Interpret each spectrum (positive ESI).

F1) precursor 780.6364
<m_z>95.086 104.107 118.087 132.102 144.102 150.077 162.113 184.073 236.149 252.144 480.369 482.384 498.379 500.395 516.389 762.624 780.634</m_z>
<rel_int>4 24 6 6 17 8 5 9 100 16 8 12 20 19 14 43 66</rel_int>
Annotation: Precursor loses H2O to 762.624. Low-mass fragments fit 144.102 C7H14NO2+, 132.102 C6H14NO2+, 118.087 C5H12NO2+, 104.107 C5H14NO+. Commonly read as 104.107 (choline), though other structures fit. No confident formula. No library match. Elutes at 6.6 min.

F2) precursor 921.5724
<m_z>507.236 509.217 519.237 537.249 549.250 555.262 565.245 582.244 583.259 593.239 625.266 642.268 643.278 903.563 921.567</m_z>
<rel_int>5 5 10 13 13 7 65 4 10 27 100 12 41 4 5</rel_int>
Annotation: Tentative composition C55H77N4O8+. Confidence 0.57. Elutes at 6.7 min.

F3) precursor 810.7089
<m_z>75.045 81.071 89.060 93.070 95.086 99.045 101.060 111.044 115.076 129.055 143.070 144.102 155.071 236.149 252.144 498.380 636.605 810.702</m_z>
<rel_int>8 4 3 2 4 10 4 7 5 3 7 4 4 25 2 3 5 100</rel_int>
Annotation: Low-mass fragments fit 143.070 C7H11O3+, 115.076 C6H11O2+, 111.044 C6H7O2+, 99.045 C5H7O2+, 75.045 C3H7O2+. No confident formula. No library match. Elutes at 6.8 min.

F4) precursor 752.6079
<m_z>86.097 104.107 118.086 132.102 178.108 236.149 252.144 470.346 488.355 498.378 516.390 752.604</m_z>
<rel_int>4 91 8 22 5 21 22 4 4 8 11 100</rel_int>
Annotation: Tentative composition C44H82NO8+. Elutes at 6.7 min.

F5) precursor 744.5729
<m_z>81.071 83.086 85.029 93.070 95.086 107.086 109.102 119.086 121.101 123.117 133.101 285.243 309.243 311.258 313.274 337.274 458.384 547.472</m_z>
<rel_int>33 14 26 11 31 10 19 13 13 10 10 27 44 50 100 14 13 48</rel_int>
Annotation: Low-mass fragments fit 109.102 C8H13+, 95.086 C7H11+, 85.029 C4H5O2+, 83.086 C6H11+, 81.071 C6H9+. No confident formula. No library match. Elutes at 6.6 min.

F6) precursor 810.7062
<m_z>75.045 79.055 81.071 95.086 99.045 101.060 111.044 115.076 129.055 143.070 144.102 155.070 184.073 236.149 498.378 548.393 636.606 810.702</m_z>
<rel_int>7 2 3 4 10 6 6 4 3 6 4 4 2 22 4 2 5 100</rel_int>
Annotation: Low-mass fragments fit 143.070 C7H11O3+, 111.044 C6H7O2+, 101.060 C5H9O2+, 99.045 C5H7O2+, 75.045 C3H7O2+. No confident formula. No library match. Elutes at 6.8 min.

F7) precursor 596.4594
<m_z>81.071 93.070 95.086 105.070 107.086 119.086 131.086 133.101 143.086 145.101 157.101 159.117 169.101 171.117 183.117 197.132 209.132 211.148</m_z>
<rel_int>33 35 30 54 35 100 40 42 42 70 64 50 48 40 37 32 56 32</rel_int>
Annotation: Low-mass fragments fit 159.117 C12H15+, 157.101 C12H13+, 145.101 C11H13+, 119.086 C9H11+, 105.070 C8H9+. Formula candidates: C38H63NO2P+ (score 0.12, explains 100%). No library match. Elutes at 6.7 min.

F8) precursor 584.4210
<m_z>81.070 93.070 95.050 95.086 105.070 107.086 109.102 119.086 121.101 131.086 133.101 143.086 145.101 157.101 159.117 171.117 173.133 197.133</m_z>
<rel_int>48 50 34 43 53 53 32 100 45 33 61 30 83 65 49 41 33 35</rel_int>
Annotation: Low-mass fragments fit 157.101 C12H13+, 145.101 C11H13+, 133.101 C10H13+, 119.086 C9H11+, 105.070 C8H9+. Formula candidates: C38H54N3O2+ (score 0.12, explains 100%). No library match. Elutes at 6.6 min.

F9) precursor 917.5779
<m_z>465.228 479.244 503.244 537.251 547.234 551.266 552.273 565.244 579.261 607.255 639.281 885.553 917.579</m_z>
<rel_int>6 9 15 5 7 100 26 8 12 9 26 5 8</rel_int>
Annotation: Tentative composition C56H77N4O7+. Confidence 0.54. Elutes at 6.8 min.
Possible structures for C56H76N4O7 [M+H]+ (probability): 0.27 C=Cc1c(C)c2cc3nc(c4c5nc(cc6[nH]c(cc1[nH]2)c(C)c6CC)C(C)=C5C(=O)OC4(OC)C(=O)OC)C(CCC(=O)OCC=C(C)CCCC(C)CCCC(C)CCCC(C)C)C3C; 0.04 C=Cc1c2[nH]c(c1C)C=C1N=C(C(=C(O)C(=O)OC)C3=NC(=CC4=NC(=C2)C(C)=C4CC)C(C)=C3C(=O)OC)C(CCC(=O)OCC=C(C)CCCC(C)CCCC(C)CCCC(C)C)C1C; 0.69 something else

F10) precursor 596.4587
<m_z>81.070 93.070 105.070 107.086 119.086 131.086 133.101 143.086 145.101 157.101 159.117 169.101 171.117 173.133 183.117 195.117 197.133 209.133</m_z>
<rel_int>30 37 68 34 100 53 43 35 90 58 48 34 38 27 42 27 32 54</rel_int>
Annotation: Low-mass fragments fit 157.101 C12H13+, 145.101 C11H13+, 131.086 C10H11+, 119.086 C9H11+, 105.070 C8H9+. Formula candidates: C38H63NO2P+ (score 0.13, explains 100%). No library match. Elutes at 6.6 min.

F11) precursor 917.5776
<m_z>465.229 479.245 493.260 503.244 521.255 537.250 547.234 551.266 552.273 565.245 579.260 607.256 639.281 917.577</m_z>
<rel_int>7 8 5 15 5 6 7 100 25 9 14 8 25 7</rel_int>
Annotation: Tentative composition C56H77N4O7+. Confidence 0.54. Elutes at 6.6 min.
Possible structures for C56H76N4O7 [M+H]+ (probability): 0.27 C=Cc1c(C)c2cc3nc(c4c5nc(cc6[nH]c(cc1[nH]2)c(C)c6CC)C(C)=C5C(=O)OC4(OC)C(=O)OC)C(CCC(=O)OCC=C(C)CCCC(C)CCCC(C)CCCC(C)C)C3C; 0.04 C=Cc1c2[nH]c(c1C)C=C1N=C(C(=C(O)C(=O)OC)C3=NC(=CC4=NC(=C2)C(C)=C4CC)C(C)=C3C(=O)OC)C(CCC(=O)OCC=C(C)CCCC(C)CCCC(C)CCCC(C)C)C1C; 0.69 something else

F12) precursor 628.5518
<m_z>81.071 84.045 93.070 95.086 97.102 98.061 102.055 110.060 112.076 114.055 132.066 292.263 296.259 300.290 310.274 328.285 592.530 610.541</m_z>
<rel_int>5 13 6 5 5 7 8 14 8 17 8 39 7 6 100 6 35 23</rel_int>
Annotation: Precursor loses H2O to 610.541, 2 H2O to 592.530. Tentatively the lipid Cer 37:1;O5 (C37H73NO6, [M+H]+). Confidence 0.78. Elutes at 6.7 min.

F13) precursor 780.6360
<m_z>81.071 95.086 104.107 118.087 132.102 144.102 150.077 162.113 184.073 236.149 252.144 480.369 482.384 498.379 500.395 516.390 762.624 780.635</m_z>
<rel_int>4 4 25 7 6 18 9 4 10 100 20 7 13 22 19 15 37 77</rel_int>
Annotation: Precursor loses H2O to 762.624. Low-mass fragments fit 150.077 C6H8N5+, 118.087 C5H12NO2+, 104.107 C5H14NO+. Commonly read as 104.107 (choline), though other structures fit. No confident formula. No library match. Elutes at 6.7 min.

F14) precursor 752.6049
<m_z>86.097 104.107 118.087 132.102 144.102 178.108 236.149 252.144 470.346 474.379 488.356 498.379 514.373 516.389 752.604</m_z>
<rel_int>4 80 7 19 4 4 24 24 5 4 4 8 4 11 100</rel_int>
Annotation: Tentative composition C44H82NO8+. Elutes at 6.7 min.

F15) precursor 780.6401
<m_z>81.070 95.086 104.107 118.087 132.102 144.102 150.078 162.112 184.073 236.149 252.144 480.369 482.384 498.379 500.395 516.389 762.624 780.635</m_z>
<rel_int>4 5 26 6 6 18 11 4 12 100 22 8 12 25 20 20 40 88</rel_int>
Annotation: Low-mass fragments fit 150.078 C6H8N5+, 132.102 C6H14NO2+, 118.087 C5H12NO2+, 104.107 C5H14NO+. Commonly read as 104.107 (choline), though other structures fit. No confident formula. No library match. Elutes at 6.6 min.

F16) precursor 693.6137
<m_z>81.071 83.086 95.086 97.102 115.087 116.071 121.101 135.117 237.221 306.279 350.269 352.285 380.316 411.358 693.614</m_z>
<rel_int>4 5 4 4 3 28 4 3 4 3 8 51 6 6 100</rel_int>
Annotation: Low-mass fragments fit 121.101 C9H13+, 116.071 C5H10NO2+, 97.102 C7H13+, 95.086 C7H11+, 83.086 C6H11+. Formula candidates: C42H81N2O5+ (score 0.45, explains 100%). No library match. Elutes at 6.7 min.

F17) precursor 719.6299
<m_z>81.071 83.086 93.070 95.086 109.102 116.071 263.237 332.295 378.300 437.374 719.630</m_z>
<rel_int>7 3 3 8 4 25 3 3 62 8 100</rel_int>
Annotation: Tentative composition C44H83N2O5+. Confidence 0.52. Elutes at 6.7 min.

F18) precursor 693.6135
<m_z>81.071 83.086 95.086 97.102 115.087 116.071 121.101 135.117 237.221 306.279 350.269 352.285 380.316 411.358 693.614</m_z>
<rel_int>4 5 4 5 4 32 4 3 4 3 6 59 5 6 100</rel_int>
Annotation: Low-mass fragments fit 121.101 C9H13+, 116.071 C5H10NO2+, 97.102 C7H13+, 83.086 C6H11+, 81.071 C6H9+. Formula candidates: C42H81N2O5+ (score 0.46, explains 100%). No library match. Elutes at 6.6 min.

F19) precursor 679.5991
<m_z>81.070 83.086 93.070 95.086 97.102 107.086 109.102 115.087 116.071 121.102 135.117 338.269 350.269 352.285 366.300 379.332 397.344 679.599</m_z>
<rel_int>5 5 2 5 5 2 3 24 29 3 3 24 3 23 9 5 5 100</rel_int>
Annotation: Tentative composition C41H79N2O5+. Confidence 0.59. Elutes at 6.6 min.
Possible structures for C41H78N2O5 [M+H]+ (probability): 0.13 CCCCCCCCC=CCCCCCCCC(=O)OC(CCCCCCCCC)CCCCCCCC(=O)NC(CCCN)C(=O)O; 0.04 CCCCCCCCC=CCCCCCCCC(=O)OC(CCCCCCCCCCCCCCC)CC(=O)NC(CCCN)C(=O)O (in silico); 0.83 something else

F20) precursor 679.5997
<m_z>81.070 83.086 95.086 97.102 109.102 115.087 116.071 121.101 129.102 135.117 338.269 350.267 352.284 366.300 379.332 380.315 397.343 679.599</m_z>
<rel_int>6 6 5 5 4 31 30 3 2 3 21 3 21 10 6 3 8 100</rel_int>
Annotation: Tentative composition C41H79N2O5+. Confidence 0.59. Elutes at 6.7 min.
Possible structures for C41H78N2O5 [M+H]+ (probability): 0.13 CCCCCCCCC=CCCCCCCCC(=O)OC(CCCCCCCCC)CCCCCCCC(=O)NC(CCCN)C(=O)O; 0.04 CCCCCCCCC=CCCCCCCCC(=O)OC(CCCCCCCCCCCCCCC)CC(=O)NC(CCCN)C(=O)O (in silico); 0.83 something else

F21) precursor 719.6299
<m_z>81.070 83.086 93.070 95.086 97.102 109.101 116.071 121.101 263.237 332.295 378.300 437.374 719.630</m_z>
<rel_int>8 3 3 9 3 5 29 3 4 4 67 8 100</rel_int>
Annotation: Tentative composition C44H83N2O5+. Confidence 0.52. Elutes at 6.6 min.

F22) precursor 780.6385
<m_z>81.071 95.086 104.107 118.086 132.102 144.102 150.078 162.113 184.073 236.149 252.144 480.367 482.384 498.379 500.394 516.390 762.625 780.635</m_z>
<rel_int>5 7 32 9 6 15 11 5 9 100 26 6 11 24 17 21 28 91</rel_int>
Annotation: Low-mass fragments fit 150.078 C6H8N5+, 132.102 C6H14NO2+, 118.086 C5H12NO2+, 104.107 C5H14NO+, 95.086 C7H11+. Commonly read as 104.107 (choline), though other structures fit. No confident formula. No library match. Elutes at 6.8 min.

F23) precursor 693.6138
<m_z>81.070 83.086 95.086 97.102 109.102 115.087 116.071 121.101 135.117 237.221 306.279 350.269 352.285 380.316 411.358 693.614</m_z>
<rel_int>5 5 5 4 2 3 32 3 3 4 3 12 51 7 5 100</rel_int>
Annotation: Low-mass fragments fit 116.071 C5H10NO2+, 97.102 C7H13+, 95.086 C7H11+, 83.086 C6H11+, 81.070 C6H9+. Formula candidates: C42H81N2O5+ (score 0.44, explains 100%). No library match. Elutes at 6.8 min.

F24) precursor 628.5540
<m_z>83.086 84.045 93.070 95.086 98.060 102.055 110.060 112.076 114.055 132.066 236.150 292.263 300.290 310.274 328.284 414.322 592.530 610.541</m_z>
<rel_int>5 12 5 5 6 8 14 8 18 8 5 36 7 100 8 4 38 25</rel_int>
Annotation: Tentatively the lipid Cer 37:1;O5 (C37H73NO6, [M+H]+). Confidence 0.78. Elutes at 6.6 min.

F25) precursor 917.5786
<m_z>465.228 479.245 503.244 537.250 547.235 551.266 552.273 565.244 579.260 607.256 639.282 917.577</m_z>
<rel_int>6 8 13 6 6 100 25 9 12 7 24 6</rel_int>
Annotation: Tentative composition C56H77N4O7+. Confidence 0.54. Elutes at 6.7 min.
Possible structures for C56H76N4O7 [M+H]+ (probability): 0.27 C=Cc1c(C)c2cc3nc(c4c5nc(cc6[nH]c(cc1[nH]2)c(C)c6CC)C(C)=C5C(=O)OC4(OC)C(=O)OC)C(CCC(=O)OCC=C(C)CCCC(C)CCCC(C)CCCC(C)C)C3C; 0.04 C=Cc1c2[nH]c(c1C)C=C1N=C(C(=C(O)C(=O)OC)C3=NC(=CC4=NC(=C2)C(C)=C4CC)C(C)=C3C(=O)OC)C(CCC(=O)OCC=C(C)CCCC(C)CCCC(C)CCCC(C)C)C1C; 0.69 something else

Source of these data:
Acquired on: Q Exactive
Preparation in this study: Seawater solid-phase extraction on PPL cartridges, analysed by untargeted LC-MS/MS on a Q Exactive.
Run type: pooled QC
Study: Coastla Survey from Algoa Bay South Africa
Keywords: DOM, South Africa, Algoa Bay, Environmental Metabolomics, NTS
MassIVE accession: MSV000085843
